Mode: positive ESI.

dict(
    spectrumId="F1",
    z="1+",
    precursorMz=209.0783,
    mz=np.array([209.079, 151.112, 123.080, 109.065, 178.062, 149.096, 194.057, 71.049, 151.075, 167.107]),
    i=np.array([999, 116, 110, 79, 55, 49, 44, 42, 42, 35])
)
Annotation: Ion C9H14NaO4+, likely [M+Na]+ of C9H14O4; structure open. Another ion of the same compound would help confirm this. Confidence 0.84. Elutes at 2.1 min.
Peak assignments: 71.049 C4H7O+ (C5H7NaO3 lost) | 109.065 C7H9O+ (C2H5NaO3 lost) | 123.080 C8H11O+ (CH3NaO3 lost) | 151.075 C9H11O2+ (H3NaO2 lost) | 209.079 C9H14NaO4+ precursor

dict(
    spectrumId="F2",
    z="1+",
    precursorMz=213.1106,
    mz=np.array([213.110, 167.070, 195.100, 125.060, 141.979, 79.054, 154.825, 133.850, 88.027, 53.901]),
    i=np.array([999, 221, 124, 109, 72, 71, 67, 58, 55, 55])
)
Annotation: Losses from the precursor: H2O to 195.100. Small ions: 125.060 C7H9O2+, 79.054 C6H7+. Elutes at 1.4 min.

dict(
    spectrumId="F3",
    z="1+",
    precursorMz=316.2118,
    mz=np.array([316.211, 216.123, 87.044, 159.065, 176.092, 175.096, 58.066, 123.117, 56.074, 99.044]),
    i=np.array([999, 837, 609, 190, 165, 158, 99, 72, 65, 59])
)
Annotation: Best ion formula, uncertain: C16H30NO5+. The call may need more than this one scan. Confidence 0.81. Elutes at 1.1 min.
Peak assignments: 87.044 C4H7O2+ | 99.044 C5H7O2+ | 123.117 C9H15+ (C7H15NO5 lost) | 159.065 C7H11O4+ (C9H19NO lost) | 175.096 C8H15O4+ (C8H15NO lost) | 176.092 C7H14NO4+ (C9H16O lost) | 216.123 C10H18NO4+ (C6H12O lost) | 316.211 C16H30NO5+ precursor

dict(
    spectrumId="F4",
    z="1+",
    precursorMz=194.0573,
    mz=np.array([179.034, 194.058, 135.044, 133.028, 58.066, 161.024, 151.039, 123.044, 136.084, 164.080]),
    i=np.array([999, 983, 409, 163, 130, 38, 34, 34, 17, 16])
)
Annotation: Likely calcium adduct ion: CaC4H14N2O4+. Confidence 0.63. Elutes at 2.1 min.

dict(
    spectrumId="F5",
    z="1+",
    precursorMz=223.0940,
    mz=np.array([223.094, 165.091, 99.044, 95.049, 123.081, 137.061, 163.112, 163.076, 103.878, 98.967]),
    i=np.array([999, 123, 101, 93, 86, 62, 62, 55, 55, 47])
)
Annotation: Best ion formula, uncertain: C10H16NaO4+. Confidence 0.60. Elutes at 1.9 min.
Peak assignments: 95.049 C6H7O+ (C4H9NaO3 lost) | 99.044 C5H7O2+ (C5H9NaO2 lost) | 123.081 C8H11O+ (C2H5NaO3 lost) | 137.061 C8H9O2+ (C2H7NaO2 lost) | 163.076 C10H11O2+ (H5NaO2 lost) | 165.091 C10H13O2+ (H3NaO2 lost) | 223.094 C10H16NaO4+ precursor
Structure candidates for C10H16O4 [M+Na]+, most likely first: diethyl 1-methylcyclopropane-1,2-dicarboxylate, CCOC(=O)C1CC1(C)C(=O)OCC: 0.13 | something else: 0.87

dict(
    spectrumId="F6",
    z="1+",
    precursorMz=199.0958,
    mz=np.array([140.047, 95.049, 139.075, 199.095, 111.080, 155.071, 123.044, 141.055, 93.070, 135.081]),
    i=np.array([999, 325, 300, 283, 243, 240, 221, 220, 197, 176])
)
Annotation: Ion C10H15O4+, likely [M+H]+ of C10H14O4; structure open. Confidence 0.84. Elutes at 1.4 min.
Peak assignments: 93.070 C7H9+ (C3H6O4 lost) | 95.049 C6H7O+ (C4H8O3 lost) | 111.080 C7H11O+ (C3H4O3 lost) | 123.044 C7H7O2+ (C3H8O2 lost) | 135.081 C9H11O+ (CH2O2 + H2O lost) | 139.075 C8H11O2+ (C2H4O2 lost) | 140.047 C7H8O3+• | 141.055 C7H9O3+ (C3H6O lost) | 155.071 C8H11O3+ (C2H4O lost) | 199.095 C10H15O4+ precursor

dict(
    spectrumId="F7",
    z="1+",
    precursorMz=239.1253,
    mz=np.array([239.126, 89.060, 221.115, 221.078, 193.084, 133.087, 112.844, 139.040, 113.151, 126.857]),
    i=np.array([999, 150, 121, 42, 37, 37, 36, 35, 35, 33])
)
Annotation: Best ion formula, uncertain: C11H20NaO4+. Confidence 0.57. Elutes at 1.5 min.
Peak assignments: 89.060 C4H9O2+ (C7H11NaO2 lost) | 133.087 C6H13O3+ (C5H7NaO lost) | 193.084 C9H14NaO3+ (C2H6O lost) | 221.115 C11H18NaO3+ (H2O lost) | 239.126 C11H20NaO4+ precursor

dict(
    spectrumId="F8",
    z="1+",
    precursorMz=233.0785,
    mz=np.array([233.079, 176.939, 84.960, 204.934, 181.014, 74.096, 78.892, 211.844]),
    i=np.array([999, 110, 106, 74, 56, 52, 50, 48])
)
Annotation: Likely inorganic or metal-containing ion. This scan alone may not settle the call. Confidence 0.78. Elutes at 1.2 min.

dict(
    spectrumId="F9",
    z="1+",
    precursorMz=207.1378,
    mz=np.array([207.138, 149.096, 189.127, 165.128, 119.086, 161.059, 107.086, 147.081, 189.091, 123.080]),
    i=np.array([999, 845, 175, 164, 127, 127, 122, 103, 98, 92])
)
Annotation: Ion formula C13H19O2+; adduct and structure open. This scan alone may not settle the call. Confidence 0.98. Elutes at 1.2 min.
Peak assignments: 107.086 C8H11+ (C5H8O2 lost) | 119.086 C9H11+ (C4H8O2 lost) | 123.080 C8H11O+ (C5H8O lost) | 147.081 C10H11O+ (C3H8O lost) | 149.096 C10H13O+ (C3H6O lost) | 165.128 C11H17O+ (C2H2O lost) | 189.127 C13H17O+ (H2O lost) | 207.138 C13H19O2+ precursor

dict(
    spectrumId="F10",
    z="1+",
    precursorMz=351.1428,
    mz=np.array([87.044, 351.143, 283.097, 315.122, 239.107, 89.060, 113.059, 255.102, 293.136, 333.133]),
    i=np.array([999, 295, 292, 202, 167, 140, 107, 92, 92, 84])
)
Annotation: Tentative formulas, best first: C18H23O7+ (68% of fragment height). Top candidate: [M+H]+ of C18H22O7. If C18H23O7+: peaks explained: 333.133 C18H21O6+, 315.122 C18H19O5+, 283.097 C17H15O4+, 255.102 C16H15O3+, 239.107 C16H15O2+, 113.059 C6H9O2+, 89.060 C4H9O2+, 87.044 C4H7O2+. Losses from the precursor: 2 H2O to 315.122. Elutes at 2.2 min.

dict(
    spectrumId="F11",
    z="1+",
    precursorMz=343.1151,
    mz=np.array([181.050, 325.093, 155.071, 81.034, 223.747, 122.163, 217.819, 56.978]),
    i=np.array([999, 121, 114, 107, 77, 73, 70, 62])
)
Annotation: Tentative formulas, best first: C12H24O9P+ (54% of fragment height). Small ions: 155.071 C8H11O3+, 81.034 C5H5O+. Elutes at 1.5 min.

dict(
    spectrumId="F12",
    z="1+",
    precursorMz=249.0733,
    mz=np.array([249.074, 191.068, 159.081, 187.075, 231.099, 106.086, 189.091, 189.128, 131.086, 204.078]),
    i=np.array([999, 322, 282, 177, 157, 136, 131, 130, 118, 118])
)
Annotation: Ion formula C11H14NaO5+; adduct and structure open. Another ion of the same compound would help confirm this. Elutes at 2.2 min.

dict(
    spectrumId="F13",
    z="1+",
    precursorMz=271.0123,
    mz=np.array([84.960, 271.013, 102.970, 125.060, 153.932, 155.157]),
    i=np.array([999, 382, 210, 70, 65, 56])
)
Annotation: Likely inorganic or metal-containing ion. Confidence 0.80. Elutes at 1.4 min.

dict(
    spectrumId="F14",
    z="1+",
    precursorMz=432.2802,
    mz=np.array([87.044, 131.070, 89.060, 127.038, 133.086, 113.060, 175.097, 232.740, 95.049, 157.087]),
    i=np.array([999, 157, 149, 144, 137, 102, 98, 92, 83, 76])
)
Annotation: [M+NH4]+ of C18H38O10, probably Nonaethylene glycol, OCCOCCOCCOCCOCCOCCOCCOCCOCCO. Confidence 0.77. Elutes at 2.1 min.
Peak assignments: 87.044 C4H7O2+ | 89.060 C4H9O2+ from *CCOCCO | 95.049 C6H7O+ | 113.060 C6H9O2+ | 127.038 C6H7O3+ | 131.070 C6H11O3+ | 133.086 C6H13O3+ from *CCOCCOCCO | 157.087 C8H13O3+ | 175.097 C8H15O4+
Structure candidates for C18H38O10 [M+NH4]+, most likely first: Nonaethylene glycol, OCCOCCOCCOCCOCCOCCOCCOCCOCCO: 0.77 | something else: 0.23

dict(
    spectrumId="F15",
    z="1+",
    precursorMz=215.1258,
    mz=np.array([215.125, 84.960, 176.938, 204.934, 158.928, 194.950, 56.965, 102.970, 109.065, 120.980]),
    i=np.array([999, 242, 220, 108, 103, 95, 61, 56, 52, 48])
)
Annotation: Likely inorganic or metal-containing ion. Confidence 0.80. Elutes at 1.8 min.

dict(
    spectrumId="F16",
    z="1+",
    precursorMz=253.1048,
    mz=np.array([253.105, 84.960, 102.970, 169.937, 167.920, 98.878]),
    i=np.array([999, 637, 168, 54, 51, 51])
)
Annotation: Ion formula C11H18NaO5+; adduct and structure open. This scan alone may not settle the call. Elutes at 1.3 min.

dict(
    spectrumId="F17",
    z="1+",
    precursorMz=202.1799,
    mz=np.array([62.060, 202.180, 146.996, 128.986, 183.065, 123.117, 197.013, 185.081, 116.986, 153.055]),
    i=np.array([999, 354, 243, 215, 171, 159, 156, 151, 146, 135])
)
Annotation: Best ion formula, uncertain: C11H24NO2+. Elutes at 1.5 min.

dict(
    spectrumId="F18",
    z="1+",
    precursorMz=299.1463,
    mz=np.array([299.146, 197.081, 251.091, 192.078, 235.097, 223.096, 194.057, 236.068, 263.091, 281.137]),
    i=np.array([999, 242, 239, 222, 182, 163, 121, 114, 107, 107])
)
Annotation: Best ion formula, uncertain: C13H24NaO6+. This scan alone may not settle the call. Elutes at 1.9 min.

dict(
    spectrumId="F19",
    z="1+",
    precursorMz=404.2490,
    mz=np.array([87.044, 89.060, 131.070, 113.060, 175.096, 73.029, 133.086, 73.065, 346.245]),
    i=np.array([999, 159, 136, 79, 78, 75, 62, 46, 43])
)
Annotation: Small ions: 133.086 C6H13O3+, 131.070 C6H11O3+, 113.060 C6H9O2+, 89.060 C4H9O2+, 87.044 C4H7O2+, 73.029 C3H5O2+. Possible markers: 89.060 (polyethylene glycol unit). Elutes at 2.1 min.

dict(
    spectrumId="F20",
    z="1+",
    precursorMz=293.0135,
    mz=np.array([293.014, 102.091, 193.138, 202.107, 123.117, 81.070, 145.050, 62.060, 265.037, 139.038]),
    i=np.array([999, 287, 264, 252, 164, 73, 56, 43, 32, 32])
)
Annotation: Ion formula C9H10N4NaO2S2+; adduct and structure open. Another ion of the same compound would help confirm this. Elutes at 2.2 min.

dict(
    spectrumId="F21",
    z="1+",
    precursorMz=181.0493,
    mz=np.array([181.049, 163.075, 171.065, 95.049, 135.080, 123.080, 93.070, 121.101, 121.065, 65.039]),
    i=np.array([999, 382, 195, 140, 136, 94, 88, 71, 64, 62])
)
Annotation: Ion formula C9H9O4+; adduct and structure open. Elutes at 1.9 min.

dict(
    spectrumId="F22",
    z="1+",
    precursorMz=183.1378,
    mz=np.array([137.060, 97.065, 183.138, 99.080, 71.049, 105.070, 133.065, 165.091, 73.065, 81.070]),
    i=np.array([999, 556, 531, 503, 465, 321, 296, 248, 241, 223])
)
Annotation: Ion C11H19O2+, likely [M+H]+ of C11H18O2; structure open. Confidence 0.81. Elutes at 2.1 min.
Peak assignments: 71.049 C4H7O+ (C7H12O lost) | 73.065 C4H9O+ (C7H10O lost) | 81.070 C6H9+ (C5H10O2 lost) | 97.065 C6H9O+ (C5H10O lost) | 99.080 C6H11O+ (C5H8O lost) | 105.070 C8H9+ (C3H10O2 lost) | 183.138 C11H19O2+ precursor

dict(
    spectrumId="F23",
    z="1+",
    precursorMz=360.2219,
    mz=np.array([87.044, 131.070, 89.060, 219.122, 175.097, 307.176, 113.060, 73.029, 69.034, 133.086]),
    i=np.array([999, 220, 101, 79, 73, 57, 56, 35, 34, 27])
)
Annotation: Small ions: 131.070 C6H11O3+, 113.060 C6H9O2+, 89.060 C4H9O2+, 87.044 C4H7O2+. Elutes at 2.0 min.

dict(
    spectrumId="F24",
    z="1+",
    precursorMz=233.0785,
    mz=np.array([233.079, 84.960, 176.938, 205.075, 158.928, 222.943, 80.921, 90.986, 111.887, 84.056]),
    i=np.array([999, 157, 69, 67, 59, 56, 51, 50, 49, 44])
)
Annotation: Likely inorganic or metal-containing ion. This scan alone may not settle the call. Confidence 0.78. Elutes at 1.6 min.

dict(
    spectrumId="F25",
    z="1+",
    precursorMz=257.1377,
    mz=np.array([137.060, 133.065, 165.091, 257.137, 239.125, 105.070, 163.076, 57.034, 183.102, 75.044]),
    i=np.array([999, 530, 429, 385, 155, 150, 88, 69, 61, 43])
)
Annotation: Tentatively 2-[4-(3-Hydroxypropyl)-2-methoxyphenoxy]-1,3-propanediol, COc1cc(CCCO)ccc1OC(CO)CO (C13H20O5, [M+H]+). Likely class: Phenol ethers. Confidence 0.65. Elutes at 2.1 min.
Peak assignments: 57.034 C3H5O+ | 75.044 C3H7O2+ (C10H14O3 lost) | 105.070 C8H9+ (C5H12O5 lost) | 133.065 C9H9O+ (C4H12O4 lost) | 137.060 C8H9O2+ (C5H12O3 lost) | 163.076 C10H11O2+ (C3H10O3 lost) | 165.091 C10H13O2+ (C3H8O3 lost) | 183.102 C10H15O3+ (C3H6O2 lost) | 257.137 C13H21O5+ precursor
Structure candidates for C13H20O5 [M+H]+, most likely first: 2-[4-(3-Hydroxypropyl)-2-methoxyphenoxy]-1,3-propanediol, COc1cc(CCCO)ccc1OC(CO)CO: 0.65 | something else: 0.35

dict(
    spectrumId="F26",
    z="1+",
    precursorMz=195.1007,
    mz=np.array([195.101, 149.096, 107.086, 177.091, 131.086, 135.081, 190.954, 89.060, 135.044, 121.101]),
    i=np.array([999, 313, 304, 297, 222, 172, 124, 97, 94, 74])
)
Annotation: Ion C11H15O3+, likely [M+H]+ of C11H14O3; structure open. Confidence 0.86. Elutes at 1.0 min.
Peak assignments: 107.086 C8H11+ (C3H4O3 lost) | 121.101 C9H13+ (C2H2O3 lost) | 131.086 C10H11+ (CH2O2 + H2O lost) | 135.044 C8H7O2+ (C3H8O lost) | 135.081 C9H11O+ (C2H4O2 lost) | 149.096 C10H13O+ (CH2O2 lost) | 177.091 C11H13O2+ (H2O lost) | 195.101 C11H15O3+ precursor
Structure candidates for C11H14O3 [M+H]+, most likely first: Galiellalactone, CC1C=C2C(=O)OC3CCC(C1)C23O: 0.18 | Dehydrololiolide, (R)-, CC1(C)CC(=O)CC2(C)OC(=O)C=C12: 0.06 | 4a,5-dimethyl-4,5,6,7-tetrahydroisochromene-1,3-dione, CC1CCC=C2C(=O)OC(=O)CC21C: 0.04 | 8-methyl-2-oxatricyclo[6.3.0.01,5]undecane-3,9-dione, CC12CCC3CC(=O)OC31CCC2=O: 0.03 | something else: 0.69

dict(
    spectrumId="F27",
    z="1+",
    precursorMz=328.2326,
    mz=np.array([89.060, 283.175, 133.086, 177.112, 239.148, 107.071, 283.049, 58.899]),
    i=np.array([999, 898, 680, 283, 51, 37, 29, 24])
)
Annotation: Tentatively CCOCCOCCOCCOCCOCCOCCO (C14H30O7, [M+NH4]+). Likely class: Organooxygen compounds. Confidence 0.63. Elutes at 1.4 min.
Peak assignments: 89.060 C4H9O2+ | 133.086 C6H13O3+ (C8H21NO4 lost) | 177.112 C8H17O4+ (C6H17NO3 lost) | 239.148 C10H23O6+ (C4H11NO lost) | 283.175 C12H27O7+ (C2H7N lost)
Structure candidates for C14H30O7 [M+NH4]+, most likely first: CCOCCOCCOCCOCCOCCOCCO: 0.63 | something else: 0.37

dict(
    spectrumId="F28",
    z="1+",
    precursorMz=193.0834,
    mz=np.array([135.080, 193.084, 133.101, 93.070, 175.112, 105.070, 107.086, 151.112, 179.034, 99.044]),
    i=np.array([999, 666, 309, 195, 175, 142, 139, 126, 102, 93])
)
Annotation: Best ion formula, uncertain: C9H14NaO3+. Confidence 0.72. Elutes at 2.0 min.
Peak assignments: 93.070 C7H9+ (C2H5NaO3 lost) | 99.044 C5H7O2+ (C4H7NaO lost) | 105.070 C8H9+ (CH5NaO3 lost) | 107.086 C8H11+ (CH3NaO3 lost) | 135.080 C9H11O+ (H3NaO2 lost) | 193.084 C9H14NaO3+ precursor

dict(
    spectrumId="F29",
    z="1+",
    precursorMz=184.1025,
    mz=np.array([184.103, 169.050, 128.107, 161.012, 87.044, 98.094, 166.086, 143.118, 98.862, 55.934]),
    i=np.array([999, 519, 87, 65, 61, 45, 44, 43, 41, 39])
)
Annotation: No annotation. Elutes at 0.9 min.

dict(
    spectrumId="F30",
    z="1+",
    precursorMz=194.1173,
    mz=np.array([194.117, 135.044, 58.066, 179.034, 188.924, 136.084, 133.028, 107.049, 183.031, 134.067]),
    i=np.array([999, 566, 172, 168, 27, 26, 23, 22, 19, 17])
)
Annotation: Ion formula C11H16NO2+; adduct and structure open. This scan alone may not settle the call. Confidence 0.98. Elutes at 1.9 min.
Peak assignments: 58.066 C3H8N+ (C8H8O2 lost) | 135.044 C8H7O2+ (C3H9N lost) | 194.117 C11H16NO2+ precursor
Structure candidates for C11H16NO2 [M]+, most likely first: (4-carboxyphenyl)methyl-trimethylazanium, C[N+](C)(C)Cc1ccc(C(=O)O)cc1: 0.39 | something else: 0.61

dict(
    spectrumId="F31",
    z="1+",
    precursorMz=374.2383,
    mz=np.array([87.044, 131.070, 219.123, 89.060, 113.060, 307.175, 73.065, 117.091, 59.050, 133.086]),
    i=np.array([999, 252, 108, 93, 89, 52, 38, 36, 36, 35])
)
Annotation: Best ion formula, uncertain: C15H36NO9+. Confidence 0.66. Elutes at 2.2 min.
Peak assignments: 87.044 C4H7O2+ | 89.060 C4H9O2+ | 113.060 C6H9O2+ | 131.070 C6H11O3+ | 307.175 C14H27O7+ (CH9NO2 lost)
Structure candidates for C15H32O9 [M+NH4]+, most likely first: COC(O)COCCOCCOCCOCCOCCOCCO: 0.41 | something else: 0.59

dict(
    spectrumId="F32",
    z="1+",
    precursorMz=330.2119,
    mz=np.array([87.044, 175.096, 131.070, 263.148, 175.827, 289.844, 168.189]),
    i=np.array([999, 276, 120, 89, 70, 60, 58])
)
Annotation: Small ions: 87.044 C4H7O2+. Elutes at 1.9 min.

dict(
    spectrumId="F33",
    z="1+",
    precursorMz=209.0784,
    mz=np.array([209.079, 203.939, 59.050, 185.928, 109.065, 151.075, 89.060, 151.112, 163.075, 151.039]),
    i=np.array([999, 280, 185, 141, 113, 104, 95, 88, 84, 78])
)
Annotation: Best ion formula, uncertain: C9H14NaO4+. This scan alone may not settle the call. Elutes at 1.1 min.

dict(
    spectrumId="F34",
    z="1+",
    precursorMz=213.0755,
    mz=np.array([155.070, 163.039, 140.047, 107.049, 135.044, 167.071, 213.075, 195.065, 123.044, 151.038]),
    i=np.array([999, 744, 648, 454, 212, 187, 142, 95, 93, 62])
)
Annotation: [M+H]+ of C10H12O5, probably Danielone, COc1cc(C(=O)CO)cc(OC)c1O. Likely class: Organooxygen compounds. Confidence 0.75. Elutes at 1.7 min.
Peak assignments: 107.049 C7H7O+ (C3H6O4 lost) | 123.044 C7H7O2+ (C3H6O3 lost) | 135.044 C8H7O2+ methylenedioxybenzyl or methoxybenzoyl | 140.047 C7H8O3+• | 151.038 C8H7O3+ (C2H6O2 lost) | 155.070 C8H11O3+ from *c1cc(OC)c(O)c(OC)c1 | 163.039 C9H7O3+ (CH6O2 lost) | 167.071 C9H11O3+ (CH2O2 lost) | 195.065 C10H11O4+ (H2O lost) | 213.075 C10H13O5+ precursor
Structure candidates for C10H12O5 [M+H]+, most likely first: Danielone, COc1cc(C(=O)CO)cc(OC)c1O: 0.75 | something else: 0.25

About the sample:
Organism: Homo sapiens
Mass spectrometer: Q Exactive
Clinical group: Staphylococcus aureus device infection
Time: day 22
Material: nasal cavity swab
Extract: ethanol-water (1:1)
Method: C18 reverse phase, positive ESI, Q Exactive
Treatment: bacteriophage therapy with antibiotics
Study: Bacteriophage
